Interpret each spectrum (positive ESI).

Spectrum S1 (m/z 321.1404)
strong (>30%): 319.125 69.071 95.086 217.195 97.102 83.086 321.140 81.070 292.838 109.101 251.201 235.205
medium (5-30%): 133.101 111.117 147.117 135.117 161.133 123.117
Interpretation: Candidate ion formulas, none certain: C20H18FN2O+, score 0.50; C22H22Cl+, score 0.14. Top candidate: [M+H]+ of C20H17FN2O. Assuming C20H18FN2O+: assigned ions: 133.101 C10H13+, 109.101 C8H13+, 95.086 C7H11+, 83.086 C6H11+, 81.070 C6H9+, 69.071 C5H9+. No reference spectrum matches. RT 26.9 min.

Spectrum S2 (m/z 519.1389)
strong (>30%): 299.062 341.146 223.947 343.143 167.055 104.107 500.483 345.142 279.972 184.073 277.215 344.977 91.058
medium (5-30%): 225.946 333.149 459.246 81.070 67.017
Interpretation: Likely siloxane background ion. A better scan would help confirm this. Estimated probability 0.93. RT 26.9 min.

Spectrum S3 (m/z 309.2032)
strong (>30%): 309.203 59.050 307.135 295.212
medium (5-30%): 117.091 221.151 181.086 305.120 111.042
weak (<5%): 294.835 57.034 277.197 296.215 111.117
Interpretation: Ion formula probably C16H30NaO4+. This spectrum alone may not be enough to confirm it. RT 27.0 min.

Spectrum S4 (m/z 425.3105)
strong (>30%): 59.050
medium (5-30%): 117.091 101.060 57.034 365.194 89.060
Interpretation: Likely PPG (7), CC(O)COC(C)COC(C)COC(C)COC(C)COC(C)COC(C)CO (C21H44O8, [M+H]+). Class: Organooxygen compounds. Estimated probability 0.72. RT 27.0 min.
Peaks:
  m/z 57.034 C3H5O+
  m/z 59.050 C3H7O+
  m/z 89.060 C4H9O2+
  m/z 101.060 C5H9O2+
  m/z 117.091 C6H13O2+
Possible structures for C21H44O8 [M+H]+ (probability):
  PPG (7), CC(O)COC(C)COC(C)COC(C)COC(C)COC(C)COC(C)CO: 72%
  other: 28%

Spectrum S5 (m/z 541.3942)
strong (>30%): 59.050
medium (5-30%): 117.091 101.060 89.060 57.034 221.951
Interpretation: [M+H]+ of C27H56O10; probably PPG (9), CC(O)COC(C)COC(C)COC(C)COC(C)COC(C)COC(C)COC(C)COC(C)CO or a near isomer. Class: Organooxygen compounds. Estimated probability 0.77. RT 27.0 min.
Peaks:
  m/z 57.034 C3H5O+
  m/z 59.050 C3H7O+
  m/z 89.060 C4H9O2+
  m/z 101.060 C5H9O2+
  m/z 117.091 C6H13O2+
Possible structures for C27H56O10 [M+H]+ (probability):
  PPG (9), CC(O)COC(C)COC(C)COC(C)COC(C)COC(C)COC(C)COC(C)COC(C)CO: 50%
  other: 50%

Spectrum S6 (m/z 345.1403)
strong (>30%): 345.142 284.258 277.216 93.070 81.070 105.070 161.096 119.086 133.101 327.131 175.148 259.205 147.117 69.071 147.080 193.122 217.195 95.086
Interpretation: Neutral losses: H2O to 327.131. By mass alone: 161.096 C11H13O+, 147.117 C11H15+, 133.101 C10H13+, 119.086 C9H11+, 105.070 C8H9+, 95.086 C7H11+, 93.070 C7H9+, 81.070 C6H9+, 69.071 C5H9+. No formula scored well. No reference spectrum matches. RT 26.9 min.

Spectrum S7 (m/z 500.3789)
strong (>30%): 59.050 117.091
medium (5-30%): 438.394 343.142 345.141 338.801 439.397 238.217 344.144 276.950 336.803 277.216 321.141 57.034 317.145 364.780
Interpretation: Likely PPG (8), CC(O)COC(C)COC(C)COC(C)COC(C)COC(C)COC(C)COC(C)CO (C24H50O9, [M+NH4]+). Class: Organooxygen compounds. Estimated probability 0.82. RT 26.9 min.
Peaks:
  m/z 57.034 C3H5O+
  m/z 59.050 C3H7O+
  m/z 117.091 C6H13O2+
  m/z 238.217 C15H28NO+
Possible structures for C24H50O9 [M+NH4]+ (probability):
  PPG (8), CC(O)COC(C)COC(C)COC(C)COC(C)COC(C)COC(C)COC(C)CO: 82%
  other: 18%

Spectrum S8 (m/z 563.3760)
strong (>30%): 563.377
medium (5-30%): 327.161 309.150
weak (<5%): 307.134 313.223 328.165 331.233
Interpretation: The ion is C27H56NaO10+. Another ion of the same compound would help confirm this. RT 27.0 min.

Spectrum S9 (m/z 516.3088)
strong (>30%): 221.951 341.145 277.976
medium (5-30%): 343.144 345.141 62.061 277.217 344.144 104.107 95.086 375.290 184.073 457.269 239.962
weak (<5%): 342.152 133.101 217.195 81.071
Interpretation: By mass alone: 104.107 C5H14NO+, 95.086 C7H11+, 62.061 C2H8NO+. No formula scored well. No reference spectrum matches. RT 27.0 min.

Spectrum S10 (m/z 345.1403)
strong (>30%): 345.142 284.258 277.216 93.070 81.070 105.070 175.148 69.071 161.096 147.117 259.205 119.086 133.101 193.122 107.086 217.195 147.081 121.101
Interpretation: By mass alone: 161.096 C11H13O+, 147.117 C11H15+, 133.101 C10H13+, 121.101 C9H13+, 119.086 C9H11+, 107.086 C8H11+, 105.070 C8H9+, 93.070 C7H9+, 81.070 C6H9+, 69.071 C5H9+. No formula scored well. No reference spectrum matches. RT 27.0 min.

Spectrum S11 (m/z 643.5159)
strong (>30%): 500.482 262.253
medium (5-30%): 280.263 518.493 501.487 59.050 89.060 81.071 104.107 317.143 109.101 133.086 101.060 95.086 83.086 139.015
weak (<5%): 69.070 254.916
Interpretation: The ion is C36H72N2O5P+. RT 27.0 min.

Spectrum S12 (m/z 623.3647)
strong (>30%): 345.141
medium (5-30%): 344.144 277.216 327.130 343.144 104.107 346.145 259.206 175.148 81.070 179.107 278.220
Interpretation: By mass alone: 104.107 C5H14NO+, 81.070 C6H9+. No formula scored well. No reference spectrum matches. RT 26.9 min.

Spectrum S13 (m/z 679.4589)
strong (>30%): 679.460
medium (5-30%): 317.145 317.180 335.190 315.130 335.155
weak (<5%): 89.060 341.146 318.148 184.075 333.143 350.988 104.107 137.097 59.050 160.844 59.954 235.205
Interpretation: [M+Na]+ of C33H68O12; best candidate, uncertain: PPG (11), CC(O)COC(C)COC(C)COC(C)COC(C)COC(C)COC(C)COC(C)COC(C)COC(C)COC(C)CO. Another ion of the same compound would help confirm this. Estimated probability 0.56. RT 27.0 min.
Peaks:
  m/z 59.050 C3H7O+
  m/z 89.060 C4H9O2+
  m/z 137.097 C9H13O+
  m/z 235.205 C16H27O+
  m/z 315.130 C11H23O10+
  m/z 317.145 C11H25O10+
  m/z 341.146 C13H25O10+
  m/z 679.460 precursor

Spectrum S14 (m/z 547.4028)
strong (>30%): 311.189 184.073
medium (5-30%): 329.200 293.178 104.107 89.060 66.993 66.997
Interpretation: By mass alone: 104.107 C5H14NO+, 89.060 C4H9O2+. Often a marker: 104.107 (choline); isomers are possible. No formula scored well. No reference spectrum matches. RT 26.9 min.

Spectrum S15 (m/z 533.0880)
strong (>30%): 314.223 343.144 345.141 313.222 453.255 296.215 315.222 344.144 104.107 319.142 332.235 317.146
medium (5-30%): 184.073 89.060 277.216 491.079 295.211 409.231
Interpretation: Neutral losses: C2H2O to 491.079. By mass alone: 104.107 C5H14NO+, 89.060 C4H9O2+. Often a marker: 104.107 (choline), 89.060 (polyethylene glycol unit); isomers are possible. No formula scored well. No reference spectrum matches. RT 27.0 min.

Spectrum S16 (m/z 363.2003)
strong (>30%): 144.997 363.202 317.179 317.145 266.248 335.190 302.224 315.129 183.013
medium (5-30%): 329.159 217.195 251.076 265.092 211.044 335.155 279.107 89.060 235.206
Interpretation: By mass alone: 89.060 C4H9O2+. Often a marker: 89.060 (polyethylene glycol unit); isomers are possible. No formula scored well. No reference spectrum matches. RT 27.0 min.

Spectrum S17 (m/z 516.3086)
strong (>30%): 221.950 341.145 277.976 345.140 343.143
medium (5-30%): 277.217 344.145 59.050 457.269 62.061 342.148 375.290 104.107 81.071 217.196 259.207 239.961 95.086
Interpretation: Neutral losses: C2H8NO4P to 375.290. By mass alone: 104.107 C5H14NO+, 95.086 C7H11+, 81.071 C6H9+, 62.061 C2H8NO+, 59.050 C3H7O+. No formula scored well. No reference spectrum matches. RT 26.9 min.

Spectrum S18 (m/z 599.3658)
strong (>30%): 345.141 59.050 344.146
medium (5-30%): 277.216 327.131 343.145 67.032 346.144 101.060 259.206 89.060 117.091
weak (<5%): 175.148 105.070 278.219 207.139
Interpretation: By mass alone: 117.091 C6H13O2+, 101.060 C5H9O2+, 89.060 C4H9O2+. No formula scored well. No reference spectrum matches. RT 26.9 min.

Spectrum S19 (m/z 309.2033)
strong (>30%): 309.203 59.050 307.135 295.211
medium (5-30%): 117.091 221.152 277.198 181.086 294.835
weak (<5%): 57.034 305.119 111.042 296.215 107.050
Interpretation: [M+Na]+ of C16H30O4; best candidate, uncertain: 2,2,4-Trimethyl-1,3-pentadienol diisobutyrate, CC(C)C(=O)OCC(C)(C)C(OC(=O)C(C)C)C(C)C. Estimated probability 0.50. RT 26.9 min.
Peaks:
  m/z 57.034 C3H5O+
  m/z 59.050 C3H7O+
  m/z 107.050 C7H7O+
  m/z 111.042 C4H8NaO2+
  m/z 117.091 C6H13O2+
  m/z 221.152 C12H22NaO2+ (C4H8O2 lost)
  m/z 309.203 precursor
Possible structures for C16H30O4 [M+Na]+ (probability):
  2,2,4-Trimethyl-1,3-pentadienol diisobutyrate, CC(C)C(=O)OCC(C)(C)C(OC(=O)C(C)C)C(C)C: 50%
  other: 50%

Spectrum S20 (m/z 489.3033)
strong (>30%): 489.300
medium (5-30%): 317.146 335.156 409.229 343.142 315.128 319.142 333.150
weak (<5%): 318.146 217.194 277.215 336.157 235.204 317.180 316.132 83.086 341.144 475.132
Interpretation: By mass alone: 83.086 C6H11+. No formula scored well. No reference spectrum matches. RT 27.0 min.

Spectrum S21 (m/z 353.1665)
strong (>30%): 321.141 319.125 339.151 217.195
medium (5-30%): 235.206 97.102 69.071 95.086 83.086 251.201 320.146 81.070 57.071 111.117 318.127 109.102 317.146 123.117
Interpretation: Neutral losses: CH4O to 321.141, 2 H2O to 317.146. By mass alone: 123.117 C9H15+, 111.117 C8H15+, 109.102 C8H13+, 97.102 C7H13+, 95.086 C7H11+, 83.086 C6H11+, 81.070 C6H9+, 69.071 C5H9+. Candidate ion formulas, none certain: C23H26ClO+, score 0.26. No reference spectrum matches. RT 27.0 min.

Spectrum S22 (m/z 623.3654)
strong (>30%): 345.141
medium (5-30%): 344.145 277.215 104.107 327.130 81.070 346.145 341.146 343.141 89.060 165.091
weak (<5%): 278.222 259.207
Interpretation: By mass alone: 104.107 C5H14NO+, 89.060 C4H9O2+, 81.070 C6H9+. Often a marker: 104.107 (choline); isomers are possible. No formula scored well. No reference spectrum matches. RT 27.0 min.

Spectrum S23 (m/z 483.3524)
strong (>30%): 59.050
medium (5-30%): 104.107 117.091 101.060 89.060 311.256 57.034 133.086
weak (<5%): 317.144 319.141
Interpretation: C24H51O9+; most likely C24H50O9 as [M+H]+. No structure assigned. Class: Organooxygen compounds. Estimated probability 0.85. RT 27.0 min.
Peaks:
  m/z 57.034 C3H5O+
  m/z 59.050 C3H7O+
  m/z 89.060 C4H9O2+
  m/z 101.060 C5H9O2+
  m/z 117.091 C6H13O2+
  m/z 133.086 C6H13O3+
Possible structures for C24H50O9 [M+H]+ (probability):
  PPG (8), CC(O)COC(C)COC(C)COC(C)COC(C)COC(C)COC(C)COC(C)CO: 30%
  CC(O)COC(C)COC(C)COC(C)COCC(C)OCC(C)OCC(C)OCC(C)O: 9%
  other: 61%

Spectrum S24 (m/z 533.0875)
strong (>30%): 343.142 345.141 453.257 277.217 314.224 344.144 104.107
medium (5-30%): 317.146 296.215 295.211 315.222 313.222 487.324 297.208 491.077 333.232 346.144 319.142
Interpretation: By mass alone: 104.107 C5H14NO+. Often a marker: 104.107 (choline); isomers are possible. No formula scored well. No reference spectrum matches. RT 26.9 min.

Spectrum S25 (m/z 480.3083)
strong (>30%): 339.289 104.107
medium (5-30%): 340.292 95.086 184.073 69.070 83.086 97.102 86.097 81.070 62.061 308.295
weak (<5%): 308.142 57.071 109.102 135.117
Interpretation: The ion is C23H47NO7P+. RT 27.0 min.

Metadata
Species: Bathymodiolus childressi
Acquired on: Q Exactive
Preparation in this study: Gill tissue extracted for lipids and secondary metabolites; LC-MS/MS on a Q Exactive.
Material: gill tissue
Project: Bathymodiolus comp
